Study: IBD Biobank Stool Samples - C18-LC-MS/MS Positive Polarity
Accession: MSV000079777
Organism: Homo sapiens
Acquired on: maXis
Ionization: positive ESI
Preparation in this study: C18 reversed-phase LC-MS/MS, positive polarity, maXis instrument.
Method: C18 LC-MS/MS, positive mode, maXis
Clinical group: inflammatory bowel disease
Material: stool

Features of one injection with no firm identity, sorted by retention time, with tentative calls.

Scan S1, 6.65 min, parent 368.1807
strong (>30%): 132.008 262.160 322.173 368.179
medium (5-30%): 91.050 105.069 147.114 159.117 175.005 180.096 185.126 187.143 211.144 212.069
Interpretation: Losses from the precursor: CH2O2 to 322.173. By mass alone: 159.117 C12H15+.

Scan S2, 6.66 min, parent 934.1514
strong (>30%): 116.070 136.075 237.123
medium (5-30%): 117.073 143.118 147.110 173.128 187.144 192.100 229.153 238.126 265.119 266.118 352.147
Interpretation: By mass alone: 116.070 C5H10NO2+.

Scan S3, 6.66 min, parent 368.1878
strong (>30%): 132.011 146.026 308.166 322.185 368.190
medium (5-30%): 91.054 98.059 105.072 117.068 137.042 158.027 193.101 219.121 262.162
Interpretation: Likely formula C19H29NO4S ([M+H]+, ion C19H30NO4S+).
Annotated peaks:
  m/z 368.190 C19H30NO4S+ (precursor)
  m/z 308.166 C17H26NO2S+ (loss of C2H4O2)
  m/z 262.162 C16H24NS+
  m/z 193.101 C15H13+
  m/z 146.026 C5H8NO2S+
  m/z 137.042 C8H9S+
  m/z 132.011 C4H6NO2S+
  m/z 105.072 C5H13S+
  m/z 98.059 C5H8NO+
  m/z 91.054 C7H7+

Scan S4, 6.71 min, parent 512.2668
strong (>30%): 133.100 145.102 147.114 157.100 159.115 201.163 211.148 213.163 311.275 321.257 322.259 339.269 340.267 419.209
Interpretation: Best ion formula, uncertain: C26H42NO7S+.
Candidates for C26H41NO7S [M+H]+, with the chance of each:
  CC(CCC(=O)NCC(=O)O)C1CCC2C3CC=C4CC(OS(=O)(=O)O)CCC4(C)C3CCC12C, p=13%
  other, p=87%
Annotated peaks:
  m/z 419.209 C20H35O7S+ (loss of C6H7N)
  m/z 340.267 C20H38NOS+
  m/z 311.275 C20H39S+
  m/z 213.163 C16H21+
  m/z 211.148 C16H19+
  m/z 201.163 C15H21+
  m/z 159.115 C12H15+
  m/z 157.100 C12H13+
  m/z 133.100 C10H13+

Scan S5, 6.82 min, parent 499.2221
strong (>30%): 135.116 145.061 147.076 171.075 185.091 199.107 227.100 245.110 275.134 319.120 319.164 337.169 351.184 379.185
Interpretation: Losses from the precursor: C6H10O5 to 337.169. By mass alone: 135.116 C10H15+.

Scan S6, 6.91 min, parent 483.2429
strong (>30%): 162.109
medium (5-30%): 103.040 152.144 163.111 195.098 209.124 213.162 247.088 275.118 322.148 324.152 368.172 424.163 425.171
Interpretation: By mass alone: 152.144 C10H18N+.

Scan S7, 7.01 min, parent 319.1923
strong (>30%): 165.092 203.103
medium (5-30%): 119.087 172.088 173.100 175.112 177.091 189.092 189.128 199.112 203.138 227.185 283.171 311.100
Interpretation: Losses from the precursor: 2 H2O to 283.171.

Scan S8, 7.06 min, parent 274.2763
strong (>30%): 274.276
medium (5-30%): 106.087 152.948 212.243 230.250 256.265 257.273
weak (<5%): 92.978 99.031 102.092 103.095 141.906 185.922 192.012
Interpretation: Losses from the precursor: H2O to 256.265.

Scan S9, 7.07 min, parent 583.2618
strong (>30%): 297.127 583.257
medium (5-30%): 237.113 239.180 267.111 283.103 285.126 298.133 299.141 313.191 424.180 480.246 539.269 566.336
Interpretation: Losses from the precursor: CO2 to 539.269.

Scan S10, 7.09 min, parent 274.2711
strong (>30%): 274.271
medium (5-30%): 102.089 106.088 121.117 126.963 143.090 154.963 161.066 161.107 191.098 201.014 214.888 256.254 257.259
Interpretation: Best ion formula, uncertain: C16H36NO2+. A better scan would help confirm this.

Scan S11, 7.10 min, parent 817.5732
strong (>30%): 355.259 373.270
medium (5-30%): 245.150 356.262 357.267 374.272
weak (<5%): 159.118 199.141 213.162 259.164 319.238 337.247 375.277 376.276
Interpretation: Best ion formula, uncertain: C48H81O10+.
Candidates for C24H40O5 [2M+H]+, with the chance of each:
  cholic acid, CC(CCC(=O)O)C1CCC2C3C(O)CC4CC(O)CCC4(C)C3CC(O)C12C, p=30%
  other, p=70%
Annotated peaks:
  m/z 373.270 C24H37O3+
  m/z 355.259 C24H35O2+

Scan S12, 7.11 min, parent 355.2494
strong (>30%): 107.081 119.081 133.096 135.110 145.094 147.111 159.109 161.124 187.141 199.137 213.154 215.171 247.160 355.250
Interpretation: By mass alone: 147.111 C6H15N2O2+, 133.096 C5H13N2O2+.

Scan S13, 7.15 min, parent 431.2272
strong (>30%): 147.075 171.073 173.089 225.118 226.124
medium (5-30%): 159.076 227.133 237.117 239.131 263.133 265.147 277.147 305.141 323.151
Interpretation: By mass alone: 147.075 C5H11N2O3+.

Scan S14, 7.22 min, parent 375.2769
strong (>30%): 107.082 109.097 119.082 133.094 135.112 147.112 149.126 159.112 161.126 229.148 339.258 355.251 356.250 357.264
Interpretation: Losses from the precursor: H2O to 357.264. By mass alone: 149.126 C6H17N2O2+.

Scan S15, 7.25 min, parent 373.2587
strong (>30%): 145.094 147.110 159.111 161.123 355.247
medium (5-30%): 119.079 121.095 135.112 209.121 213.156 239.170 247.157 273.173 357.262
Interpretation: Losses from the precursor: H2O to 355.247. By mass alone: 135.112 C5H15N2O2+.

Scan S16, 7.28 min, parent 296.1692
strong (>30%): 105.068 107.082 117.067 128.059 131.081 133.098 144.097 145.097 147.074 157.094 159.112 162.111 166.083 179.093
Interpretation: Unknown.

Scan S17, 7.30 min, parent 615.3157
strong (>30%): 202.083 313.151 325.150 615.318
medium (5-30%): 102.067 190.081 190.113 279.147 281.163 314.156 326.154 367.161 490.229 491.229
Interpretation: Tentatively Urobilinogen, CCC1=C(C)C(Cc2[nH]c(Cc3[nH]c(CC4NC(=O)C(C)=C4CC)c(C)c3CCC(=O)O)c(CCC(=O)O)c2C)NC1=O (C33H44N4O6, [M+Na]+). Class: Tetrapyrroles and derivatives.
Candidates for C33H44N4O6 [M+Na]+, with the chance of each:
  Urobilinogen, CCC1=C(C)C(Cc2[nH]c(Cc3[nH]c(CC4NC(=O)C(C)=C4CC)c(C)c3CCC(=O)O)c(CCC(=O)O)c2C)NC1=O, p=53%
  CCC1=C(C)C(Cc2[nH]c(Cc3[nH]c(CC4NC(=O)C(CC)=C4C)c(C)c3CCC(=O)O)c(CCC(=O)O)c2C)NC1=O, p=16%
  other, p=31%
Annotated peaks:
  m/z 615.318 C33H44N4NaO6+ (precursor)
  m/z 202.083 C10H13NNaO2+
  m/z 190.081 C6H12N3O4+

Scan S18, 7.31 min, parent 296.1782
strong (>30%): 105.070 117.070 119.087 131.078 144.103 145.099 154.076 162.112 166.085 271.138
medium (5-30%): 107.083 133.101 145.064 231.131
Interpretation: By mass alone: 133.101 C10H13+, 117.070 C9H9+, 105.070 C8H9+.

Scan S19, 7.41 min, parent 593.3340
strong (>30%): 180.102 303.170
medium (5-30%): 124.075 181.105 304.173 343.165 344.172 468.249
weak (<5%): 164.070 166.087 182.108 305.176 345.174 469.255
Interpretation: Tentatively Urobilinogen, CCC1=C(C)C(Cc2[nH]c(Cc3[nH]c(CC4NC(=O)C(C)=C4CC)c(C)c3CCC(=O)O)c(CCC(=O)O)c2C)NC1=O (C33H44N4O6, [M+H]+).
Candidates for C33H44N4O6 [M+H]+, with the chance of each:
  Urobilinogen, CCC1=C(C)C(Cc2[nH]c(Cc3[nH]c(CC4NC(=O)C(C)=C4CC)c(C)c3CCC(=O)O)c(CCC(=O)O)c2C)NC1=O, p=65%
  CCC1=C(C)C(Cc2[nH]c(Cc3[nH]c(CC4NC(=O)C(CC)=C4C)c(C)c3CCC(=O)O)c(CCC(=O)O)c2C)NC1=O, p=6%
  other, p=29%
Annotated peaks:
  m/z 344.172 C22H22N3O+
  m/z 303.170 C17H23N2O3+
  m/z 180.102 C10H14NO2+
  m/z 124.075 C7H10NO+

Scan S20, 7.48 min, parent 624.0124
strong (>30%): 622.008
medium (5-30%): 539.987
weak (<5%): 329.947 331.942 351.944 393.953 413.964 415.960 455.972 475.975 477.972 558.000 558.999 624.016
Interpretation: Likely inorganic or metal-containing ion.

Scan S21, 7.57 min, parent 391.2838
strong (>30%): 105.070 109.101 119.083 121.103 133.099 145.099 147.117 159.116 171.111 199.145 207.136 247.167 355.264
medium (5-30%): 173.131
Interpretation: Composition C24H39O4+; not identified further.

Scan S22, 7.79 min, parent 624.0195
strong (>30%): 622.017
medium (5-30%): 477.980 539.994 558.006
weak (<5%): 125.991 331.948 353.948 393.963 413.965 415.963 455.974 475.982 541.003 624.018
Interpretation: Likely inorganic or metal-containing ion.

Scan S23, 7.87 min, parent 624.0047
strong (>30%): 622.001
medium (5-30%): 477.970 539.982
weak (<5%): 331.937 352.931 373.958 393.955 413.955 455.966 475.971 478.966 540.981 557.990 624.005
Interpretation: Likely inorganic or metal-containing ion.

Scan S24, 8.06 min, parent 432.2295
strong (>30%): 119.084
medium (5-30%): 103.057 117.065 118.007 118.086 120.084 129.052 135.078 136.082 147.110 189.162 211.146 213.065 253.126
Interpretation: By mass alone: 118.086 C5H12NO2+.

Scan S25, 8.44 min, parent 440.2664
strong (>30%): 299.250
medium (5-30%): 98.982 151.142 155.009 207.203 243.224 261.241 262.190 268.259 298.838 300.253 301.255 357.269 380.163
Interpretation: Unknown.

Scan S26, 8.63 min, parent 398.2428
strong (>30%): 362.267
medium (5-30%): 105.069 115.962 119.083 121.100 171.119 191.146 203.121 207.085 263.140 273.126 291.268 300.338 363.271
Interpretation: By mass alone: 105.069 C8H9+.

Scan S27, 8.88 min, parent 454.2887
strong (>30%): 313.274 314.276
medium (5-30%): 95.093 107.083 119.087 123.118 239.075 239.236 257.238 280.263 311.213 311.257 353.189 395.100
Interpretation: Best ion formula, uncertain: C21H45NO7P+. A better scan would help confirm this.
Annotated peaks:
  m/z 313.274 C19H37O3+
  m/z 311.257 C19H35O3+
  m/z 280.263 C18H34NO+
  m/z 239.236 C16H31O+

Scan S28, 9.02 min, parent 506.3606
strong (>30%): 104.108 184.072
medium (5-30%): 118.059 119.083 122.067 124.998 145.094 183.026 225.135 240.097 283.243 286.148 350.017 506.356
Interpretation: Composition C26H53NO6P+; not identified further.

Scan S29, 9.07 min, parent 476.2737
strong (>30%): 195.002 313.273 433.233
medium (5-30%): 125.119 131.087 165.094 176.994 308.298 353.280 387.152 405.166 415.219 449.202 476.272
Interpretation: Tentatively the lipid LPE 16:0 (C21H44NO7P, [M+Na]+).
Annotated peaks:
  m/z 476.272 C21H44NNaO7P+ (precursor)
  m/z 433.233 C19H39NaO7P+ (loss of C2H5N)
  m/z 415.219 C19H37NaO6P+ (loss of C2H7NO)
  m/z 353.280 C18H42O4P+
  m/z 313.273 C19H37O3+
  m/z 195.002 C3H9NaO6P+
